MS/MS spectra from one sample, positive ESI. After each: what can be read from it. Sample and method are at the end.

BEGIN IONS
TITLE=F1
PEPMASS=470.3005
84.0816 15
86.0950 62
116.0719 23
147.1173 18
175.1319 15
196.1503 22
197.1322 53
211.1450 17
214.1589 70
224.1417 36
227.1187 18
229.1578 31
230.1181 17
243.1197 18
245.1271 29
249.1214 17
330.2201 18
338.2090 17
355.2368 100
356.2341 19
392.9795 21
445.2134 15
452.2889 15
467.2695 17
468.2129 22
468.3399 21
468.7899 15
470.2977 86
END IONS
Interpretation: Mass differences fit H2O to 452.2889. Low-mass fragments fit 116.0719 C5H10NO2+, 86.0950 C5H12N+, 84.0816 C5H10N+. No confident formula. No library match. RT = 3.6 min

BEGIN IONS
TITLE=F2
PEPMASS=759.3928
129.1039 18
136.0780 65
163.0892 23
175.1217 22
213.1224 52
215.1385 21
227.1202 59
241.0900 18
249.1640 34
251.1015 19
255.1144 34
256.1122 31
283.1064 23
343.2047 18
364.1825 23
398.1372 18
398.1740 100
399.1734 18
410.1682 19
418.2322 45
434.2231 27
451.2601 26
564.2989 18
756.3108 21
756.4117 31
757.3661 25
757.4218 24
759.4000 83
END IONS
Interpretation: No confident formula. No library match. RT = 3.6 min

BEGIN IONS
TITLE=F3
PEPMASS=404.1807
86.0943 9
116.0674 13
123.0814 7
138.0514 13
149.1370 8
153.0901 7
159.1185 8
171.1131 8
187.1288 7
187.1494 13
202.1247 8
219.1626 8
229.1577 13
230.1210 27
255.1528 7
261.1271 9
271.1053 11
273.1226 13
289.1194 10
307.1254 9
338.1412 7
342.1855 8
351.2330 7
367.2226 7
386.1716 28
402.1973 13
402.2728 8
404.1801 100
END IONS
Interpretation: Mass differences fit H2O to 386.1716. Formula candidates: C20H26N3O6+ (score 0.27, explains 77%). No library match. RT = 3.6 min

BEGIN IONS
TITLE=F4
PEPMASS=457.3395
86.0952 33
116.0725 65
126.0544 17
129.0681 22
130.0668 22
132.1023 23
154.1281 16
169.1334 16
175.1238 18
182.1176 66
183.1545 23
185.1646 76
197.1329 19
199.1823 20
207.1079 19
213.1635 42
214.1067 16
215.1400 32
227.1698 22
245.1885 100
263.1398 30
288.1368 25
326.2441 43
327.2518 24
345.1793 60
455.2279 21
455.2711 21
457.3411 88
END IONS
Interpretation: Ion C23H45N4O5+, likely [M+H]+ of C23H44N4O5; structure open. This scan alone may not settle the call. RT = 3.7 min.
Fragment ions: m/z 457.3411 precursor; m/z 327.2518 C19H35O4+; m/z 326.2441 C17H32N3O3+; m/z 215.1400 C10H19N2O3+; m/z 213.1635 C16H21+; m/z 207.1079 C6H15N4O4+; m/z 199.1823 C11H23N2O+; m/z 197.1329 C15H17+; m/z 185.1646 C10H21N2O+; m/z 182.1176 C10H16NO2+; m/z 175.1238 C11H15N2+; m/z 169.1334 C9H17N2O+; m/z 132.1023 C6H14NO2+; m/z 130.0668 C9H8N+; m/z 129.0681 C5H9N2O2+; m/z 116.0725 C5H10NO2+; m/z 86.0952 C5H12N+

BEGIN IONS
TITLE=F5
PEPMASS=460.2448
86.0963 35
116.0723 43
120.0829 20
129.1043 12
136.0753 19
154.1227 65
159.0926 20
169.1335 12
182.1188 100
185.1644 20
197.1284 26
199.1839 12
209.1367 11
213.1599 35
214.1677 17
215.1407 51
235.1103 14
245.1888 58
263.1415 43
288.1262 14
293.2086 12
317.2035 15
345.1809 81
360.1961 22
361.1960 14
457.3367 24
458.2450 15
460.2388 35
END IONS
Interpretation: Best ion formula, uncertain: C24H34N3O6+. This scan alone may not settle the call. RT = 3.7 min.
Fragment ions: m/z 361.1960 C23H25N2O2+ loss of CH9NO4; m/z 360.1961 C19H26N3O4+; m/z 345.1809 C19H25N2O4+; m/z 317.2035 C22H25N2+; m/z 288.1262 C16H18NO4+; m/z 215.1407 C10H19N2O3+; m/z 213.1599 C11H21N2O2+; m/z 197.1284 C10H17N2O2+; m/z 185.1644 C10H21N2O+; m/z 182.1188 C10H16NO2+; m/z 169.1335 C9H17N2O+; m/z 159.0926 C10H11N2+; m/z 154.1227 C9H16NO+; m/z 136.0753 C8H10NO+; m/z 129.1043 C6H13N2O+; m/z 120.0829 C8H10N+; m/z 116.0723 C5H10NO2+; m/z 86.0963 C5H12N+

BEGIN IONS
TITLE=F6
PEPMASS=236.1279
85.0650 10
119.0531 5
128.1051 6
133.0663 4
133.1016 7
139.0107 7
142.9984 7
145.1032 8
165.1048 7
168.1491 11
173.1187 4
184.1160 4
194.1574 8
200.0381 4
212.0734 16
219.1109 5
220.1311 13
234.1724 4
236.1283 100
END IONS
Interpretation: Best ion formula, uncertain: C13H18NO3+. This scan alone may not settle the call. RT = 3.7 min

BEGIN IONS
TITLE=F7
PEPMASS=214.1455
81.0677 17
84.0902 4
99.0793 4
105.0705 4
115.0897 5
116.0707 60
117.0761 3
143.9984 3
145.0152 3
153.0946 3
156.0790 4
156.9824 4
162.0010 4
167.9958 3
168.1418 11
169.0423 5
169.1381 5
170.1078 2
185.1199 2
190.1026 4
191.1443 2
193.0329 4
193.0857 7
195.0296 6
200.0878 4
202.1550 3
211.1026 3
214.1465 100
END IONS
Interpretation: Ion C11H20NO3+, likely [M+H]+ of C11H19NO3; structure open. RT = 3.7 min.
Fragment ions: m/z 214.1465 precursor; m/z 116.0707 C5H10NO2+ loss of C6H10O; m/z 105.0705 C8H9+; m/z 99.0793 C6H11O+
Chance of each structure for C11H19NO3 [M+H]+: 2-(hexanoylamino)pent-4-enoic acid, C=CCC(NC(=O)CCCCC)C(=O)O 14%; not listed 86%

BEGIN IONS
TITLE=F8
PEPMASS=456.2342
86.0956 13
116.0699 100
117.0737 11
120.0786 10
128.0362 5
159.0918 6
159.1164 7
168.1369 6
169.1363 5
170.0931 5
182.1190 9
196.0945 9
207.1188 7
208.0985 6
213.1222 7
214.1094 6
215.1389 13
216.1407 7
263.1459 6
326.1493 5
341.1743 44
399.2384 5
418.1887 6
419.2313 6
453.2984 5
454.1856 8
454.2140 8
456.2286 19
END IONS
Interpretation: Low-mass fragments fit 169.1363 C9H17N2O+, 116.0699 C5H10NO2+, 86.0956 C5H12N+. Formula candidates: C25H34N3O3S+ (score 0.12, explains 89%); C21H34N3O8+ (score 0.09, explains 83%). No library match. RT = 3.7 min

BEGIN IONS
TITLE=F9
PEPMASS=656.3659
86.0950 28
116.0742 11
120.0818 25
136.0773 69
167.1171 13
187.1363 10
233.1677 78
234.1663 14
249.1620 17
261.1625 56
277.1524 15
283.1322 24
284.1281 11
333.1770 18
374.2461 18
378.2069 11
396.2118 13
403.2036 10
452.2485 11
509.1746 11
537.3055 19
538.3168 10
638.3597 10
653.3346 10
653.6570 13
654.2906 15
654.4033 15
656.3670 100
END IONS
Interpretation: Best ion formula, uncertain: C34H50N5O8+. RT = 3.8 min.
Fragment ions: m/z 656.3670 precursor; m/z 638.3597 C34H48N5O7+ loss of H2O; m/z 537.3055 C30H41N4O5+; m/z 333.1770 C13H25N4O6+; m/z 277.1524 C10H21N4O5+; m/z 249.1620 C14H21N2O2+; m/z 233.1677 C14H21N2O+; m/z 136.0773 C8H10NO+; m/z 120.0818 C8H10N+; m/z 86.0950 C5H12N+

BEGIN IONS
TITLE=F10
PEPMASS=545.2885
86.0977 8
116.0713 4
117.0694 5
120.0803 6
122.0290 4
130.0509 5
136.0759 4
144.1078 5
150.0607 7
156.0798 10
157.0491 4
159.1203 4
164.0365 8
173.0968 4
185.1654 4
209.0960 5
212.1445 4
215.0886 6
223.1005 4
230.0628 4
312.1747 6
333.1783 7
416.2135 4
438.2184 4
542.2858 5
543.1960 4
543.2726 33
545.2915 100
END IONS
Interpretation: Low-mass fragments fit 116.0713 C5H10NO2+, 86.0977 C5H12N+. No confident formula. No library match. RT = 3.8 min

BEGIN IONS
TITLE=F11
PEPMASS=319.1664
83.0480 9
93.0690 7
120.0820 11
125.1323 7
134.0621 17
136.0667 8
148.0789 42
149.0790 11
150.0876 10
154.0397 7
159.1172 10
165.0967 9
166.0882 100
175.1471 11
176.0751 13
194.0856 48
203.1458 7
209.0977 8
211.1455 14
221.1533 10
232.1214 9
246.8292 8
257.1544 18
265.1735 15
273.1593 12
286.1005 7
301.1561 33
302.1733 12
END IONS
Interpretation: Ion C17H23N2O4+, likely [M+H]+ of C17H22N2O4; structure open. This scan alone may not settle the call. RT = 3.8 min.
Fragment ions: m/z 301.1561 C17H21N2O3+ loss of H2O; m/z 273.1593 C16H21N2O2+ loss of CH2O2; m/z 211.1455 C11H19N2O2+; m/z 209.0977 C15H13O+; m/z 203.1458 C14H19O+; m/z 166.0882 C9H12NO2+; m/z 159.1172 C12H15+; m/z 134.0621 C8H8NO+; m/z 125.1323 C9H17+; m/z 120.0820 C8H10N+; m/z 93.0690 C7H9+; m/z 83.0480 C5H7O+
Chance of each structure for C17H22N2O4 [M+H]+: CCc1c(Cc2[nH]c(C(=O)O)c(C)c2CC)[nH]c(C(=O)O)c1C 15%; not listed 85%

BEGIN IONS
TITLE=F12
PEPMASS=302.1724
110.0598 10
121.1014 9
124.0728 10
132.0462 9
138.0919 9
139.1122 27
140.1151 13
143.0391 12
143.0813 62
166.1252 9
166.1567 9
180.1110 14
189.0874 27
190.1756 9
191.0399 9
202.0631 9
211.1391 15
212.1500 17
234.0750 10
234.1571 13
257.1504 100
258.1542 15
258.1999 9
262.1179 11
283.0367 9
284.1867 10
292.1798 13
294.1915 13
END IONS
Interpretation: Mass differences fit CH3NO to 257.1504. Low-mass fragments fit 166.1252 C10H16NO+. No confident formula. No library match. RT = 3.8 min

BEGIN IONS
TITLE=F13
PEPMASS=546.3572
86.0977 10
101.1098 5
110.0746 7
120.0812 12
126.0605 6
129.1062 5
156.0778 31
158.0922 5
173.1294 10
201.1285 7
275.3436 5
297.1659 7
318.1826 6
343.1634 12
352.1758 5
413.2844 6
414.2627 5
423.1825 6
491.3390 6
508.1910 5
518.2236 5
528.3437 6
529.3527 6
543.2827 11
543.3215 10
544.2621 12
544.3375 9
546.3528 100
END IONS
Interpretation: Best ion formula, uncertain: C30H48N3O6+. This scan alone may not settle the call. RT = 3.9 min.
Fragment ions: m/z 546.3528 precursor; m/z 528.3437 C30H46N3O5+ loss of H2O; m/z 491.3390 C29H47O6+ loss of CHN3; m/z 413.2844 C25H37N2O3+; m/z 352.1758 C18H26NO6+; m/z 343.1634 C19H23N2O4+; m/z 318.1826 C17H24N3O3+; m/z 297.1659 C23H21+; m/z 201.1285 C14H17O+; m/z 173.1294 C8H17N2O2+; m/z 158.0922 C6H12N3O2+; m/z 156.0778 C6H10N3O2+; m/z 120.0812 C8H10N+; m/z 86.0977 C5H12N+

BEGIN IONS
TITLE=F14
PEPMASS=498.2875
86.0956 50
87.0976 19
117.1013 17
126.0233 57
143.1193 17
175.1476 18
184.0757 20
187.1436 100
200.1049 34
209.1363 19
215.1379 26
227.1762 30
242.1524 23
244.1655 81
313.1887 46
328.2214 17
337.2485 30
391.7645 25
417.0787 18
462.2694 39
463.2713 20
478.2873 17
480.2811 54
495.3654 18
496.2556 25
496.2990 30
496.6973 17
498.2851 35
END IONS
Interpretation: Ion C26H44NO6S+, likely [M+H]+ of C26H43NO6S; structure open. This scan alone may not settle the call. RT = 4.0 min.
Fragment ions: m/z 498.2851 precursor; m/z 480.2811 C26H42NO5S+ loss of H2O; m/z 462.2694 C26H40NO4S+ loss of 2 H2O; m/z 209.1363 C13H21S+; m/z 184.0757 C12H10NO+; m/z 175.1476 C13H19+; m/z 126.0233 C2H8NO3S+; m/z 86.0956 C5H12N+

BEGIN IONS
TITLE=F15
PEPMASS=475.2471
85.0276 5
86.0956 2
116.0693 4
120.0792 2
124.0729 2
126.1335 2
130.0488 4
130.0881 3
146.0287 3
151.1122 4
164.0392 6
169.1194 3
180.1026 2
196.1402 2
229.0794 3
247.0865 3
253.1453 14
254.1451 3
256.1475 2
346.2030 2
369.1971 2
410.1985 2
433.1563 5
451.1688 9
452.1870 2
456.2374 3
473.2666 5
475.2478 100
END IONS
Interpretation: Mass differences fit C5H7NO3 to 346.2030. Low-mass fragments fit 86.0956 C5H12N+. No confident formula. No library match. RT = 4.1 min

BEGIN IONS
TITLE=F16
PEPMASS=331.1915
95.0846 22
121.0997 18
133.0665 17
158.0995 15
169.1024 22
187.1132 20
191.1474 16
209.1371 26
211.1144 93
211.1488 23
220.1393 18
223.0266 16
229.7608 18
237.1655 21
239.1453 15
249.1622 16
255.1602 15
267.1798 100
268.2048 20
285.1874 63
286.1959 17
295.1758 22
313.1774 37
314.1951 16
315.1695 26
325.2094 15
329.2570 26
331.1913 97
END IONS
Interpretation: Ion C20H27O4+, likely [M+H]+ of C20H26O4; structure open. RT = 4.1 min

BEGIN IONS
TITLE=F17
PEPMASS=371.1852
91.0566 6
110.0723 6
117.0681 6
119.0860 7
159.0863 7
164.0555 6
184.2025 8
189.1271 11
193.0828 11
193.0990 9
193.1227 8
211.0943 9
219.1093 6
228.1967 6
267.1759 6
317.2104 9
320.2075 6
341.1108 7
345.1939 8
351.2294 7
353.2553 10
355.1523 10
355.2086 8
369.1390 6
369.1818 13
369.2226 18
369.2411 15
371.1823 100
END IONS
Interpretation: Best ion formula, uncertain: C20H28NaO5+. This scan alone may not settle the call. RT = 4.1 min

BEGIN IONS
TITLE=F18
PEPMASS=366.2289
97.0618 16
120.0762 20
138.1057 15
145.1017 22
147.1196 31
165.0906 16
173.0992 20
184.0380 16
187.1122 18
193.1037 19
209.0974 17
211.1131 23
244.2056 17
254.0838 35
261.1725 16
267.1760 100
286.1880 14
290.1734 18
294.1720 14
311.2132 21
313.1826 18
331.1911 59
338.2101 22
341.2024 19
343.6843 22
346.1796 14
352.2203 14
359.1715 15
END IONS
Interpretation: Best ion formula, uncertain: C20H32NO5+. RT = 4.1 min.
Fragment ions: m/z 331.1911 C20H27O4+ loss of H2O + NH3; m/z 313.1826 C20H25O3+ loss of 2 H2O + NH3; m/z 294.1720 C16H24NO4+ loss of C4H8O; m/z 290.1734 C17H24NO3+ loss of C3H8O2; m/z 267.1760 C19H23O+ loss of CH9NO4; m/z 261.1725 C13H25O5+; m/z 244.2056 C17H26N+; m/z 193.1037 C15H13+; m/z 187.1122 C13H15O+; m/z 165.0906 C10H13O2+; m/z 145.1017 C11H13+

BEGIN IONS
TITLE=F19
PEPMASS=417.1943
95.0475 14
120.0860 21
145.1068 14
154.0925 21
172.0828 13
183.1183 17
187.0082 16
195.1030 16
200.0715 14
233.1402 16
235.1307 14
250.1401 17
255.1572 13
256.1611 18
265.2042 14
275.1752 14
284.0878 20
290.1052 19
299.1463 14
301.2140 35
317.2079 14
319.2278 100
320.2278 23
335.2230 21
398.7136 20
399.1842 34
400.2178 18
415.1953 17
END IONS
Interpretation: Mass differences fit H2O to 399.1842. No confident formula. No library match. RT = 4.2 min

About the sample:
Organism or sample type: Mus musculus
Instrument: maXis
Preparation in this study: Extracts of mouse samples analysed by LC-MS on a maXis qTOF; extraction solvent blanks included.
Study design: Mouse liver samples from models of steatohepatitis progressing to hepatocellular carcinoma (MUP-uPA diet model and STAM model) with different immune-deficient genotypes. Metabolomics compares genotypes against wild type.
Run details: model: MUP-uPA; genotype: Rag1 knockout
Data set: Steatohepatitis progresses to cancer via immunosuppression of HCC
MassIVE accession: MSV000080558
